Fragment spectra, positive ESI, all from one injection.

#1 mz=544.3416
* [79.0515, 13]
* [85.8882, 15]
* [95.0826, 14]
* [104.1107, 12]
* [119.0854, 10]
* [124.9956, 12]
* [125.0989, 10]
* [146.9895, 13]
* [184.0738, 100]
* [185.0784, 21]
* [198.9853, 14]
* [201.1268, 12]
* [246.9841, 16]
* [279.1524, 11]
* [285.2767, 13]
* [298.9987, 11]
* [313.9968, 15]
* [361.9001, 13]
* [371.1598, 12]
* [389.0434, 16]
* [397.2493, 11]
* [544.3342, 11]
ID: Tentative composition C28H51NO7P+. It comes off at 6.4 min.

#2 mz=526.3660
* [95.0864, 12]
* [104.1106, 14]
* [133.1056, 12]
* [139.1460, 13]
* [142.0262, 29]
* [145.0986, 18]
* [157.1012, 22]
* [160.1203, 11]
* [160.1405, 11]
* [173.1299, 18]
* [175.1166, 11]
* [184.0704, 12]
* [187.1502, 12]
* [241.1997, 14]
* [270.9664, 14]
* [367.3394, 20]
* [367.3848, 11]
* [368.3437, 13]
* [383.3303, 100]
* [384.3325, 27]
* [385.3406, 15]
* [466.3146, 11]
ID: By mass alone: 157.1012 C12H13+, 95.0864 C7H11+. It comes off at 7.0 min.

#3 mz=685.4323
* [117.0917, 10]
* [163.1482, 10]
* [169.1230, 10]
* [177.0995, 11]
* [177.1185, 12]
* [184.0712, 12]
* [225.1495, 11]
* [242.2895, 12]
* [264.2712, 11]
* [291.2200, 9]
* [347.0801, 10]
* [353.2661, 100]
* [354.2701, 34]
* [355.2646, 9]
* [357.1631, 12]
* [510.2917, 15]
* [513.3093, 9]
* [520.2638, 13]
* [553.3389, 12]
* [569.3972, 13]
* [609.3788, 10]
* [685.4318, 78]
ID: Tentative composition C42H63NaO4P+. This ion alone may not settle the call. It comes off at 8.4 min.

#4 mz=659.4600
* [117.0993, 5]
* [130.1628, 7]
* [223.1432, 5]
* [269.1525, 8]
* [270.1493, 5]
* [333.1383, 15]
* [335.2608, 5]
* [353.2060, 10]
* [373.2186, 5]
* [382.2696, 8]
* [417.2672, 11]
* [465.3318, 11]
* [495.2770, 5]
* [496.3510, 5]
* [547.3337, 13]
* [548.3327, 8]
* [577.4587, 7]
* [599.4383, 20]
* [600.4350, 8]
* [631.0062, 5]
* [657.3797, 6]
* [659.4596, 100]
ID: Tentative composition C36H64N2NaO7+. This spectrum alone may not be enough to confirm it. It comes off at 9.8 min.
Peaks:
  270.1493: C17H20NO2+
  373.2186: C17H34NaO7+
  417.2672: C25H37O5+
  547.3337: C28H48N2NaO7+
  599.4383: C34H60N2NaO5+ loss of C2H4O2
  659.4596: C36H64N2NaO7+ precursor

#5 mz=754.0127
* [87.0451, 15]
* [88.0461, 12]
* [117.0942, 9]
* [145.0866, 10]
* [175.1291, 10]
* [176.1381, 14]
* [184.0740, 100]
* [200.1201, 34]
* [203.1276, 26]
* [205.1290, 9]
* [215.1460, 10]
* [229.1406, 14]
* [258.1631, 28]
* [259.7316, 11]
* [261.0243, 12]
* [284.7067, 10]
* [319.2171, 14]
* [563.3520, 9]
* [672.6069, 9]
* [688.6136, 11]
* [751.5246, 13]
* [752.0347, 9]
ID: By mass alone: 87.0451 C4H7O2+. It comes off at 10.2 min.

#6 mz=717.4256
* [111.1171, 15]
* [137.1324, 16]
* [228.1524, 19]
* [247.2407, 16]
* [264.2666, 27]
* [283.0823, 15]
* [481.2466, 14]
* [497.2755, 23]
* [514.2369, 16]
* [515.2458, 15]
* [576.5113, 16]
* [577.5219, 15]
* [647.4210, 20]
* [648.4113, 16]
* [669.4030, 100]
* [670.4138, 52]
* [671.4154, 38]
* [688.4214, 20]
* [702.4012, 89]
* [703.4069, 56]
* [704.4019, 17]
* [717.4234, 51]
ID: By mass alone: 137.1324 C10H17+, 111.1171 C8H15+. It comes off at 10.7 min.

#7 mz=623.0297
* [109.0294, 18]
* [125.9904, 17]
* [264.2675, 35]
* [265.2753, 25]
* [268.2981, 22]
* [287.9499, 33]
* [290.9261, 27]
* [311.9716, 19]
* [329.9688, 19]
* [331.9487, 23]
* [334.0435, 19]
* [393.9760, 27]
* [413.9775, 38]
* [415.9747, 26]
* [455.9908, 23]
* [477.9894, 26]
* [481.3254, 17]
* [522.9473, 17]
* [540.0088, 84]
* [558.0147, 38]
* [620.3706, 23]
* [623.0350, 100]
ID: By mass alone: 109.0294 C6H5O2+. It comes off at 11.0 min.

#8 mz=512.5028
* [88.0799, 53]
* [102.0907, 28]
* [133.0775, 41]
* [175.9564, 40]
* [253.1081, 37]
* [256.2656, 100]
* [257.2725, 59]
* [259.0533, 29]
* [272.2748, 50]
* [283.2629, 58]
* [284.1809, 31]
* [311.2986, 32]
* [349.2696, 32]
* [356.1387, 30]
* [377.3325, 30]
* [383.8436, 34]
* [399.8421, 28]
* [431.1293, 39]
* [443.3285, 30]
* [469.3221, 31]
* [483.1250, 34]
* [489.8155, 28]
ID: Formula candidates: C32H66NO3+ (score 0.17, explains 29%). It comes off at 12.6 min.

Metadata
Source given for the study: Homo sapiens
MS platform: maXis
Preparation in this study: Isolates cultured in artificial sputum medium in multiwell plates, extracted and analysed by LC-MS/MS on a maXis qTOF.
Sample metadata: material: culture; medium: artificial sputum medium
Title: CF Strains ASM Media
Tags: Cystic Fibrosis, isolates, pathogen
Repository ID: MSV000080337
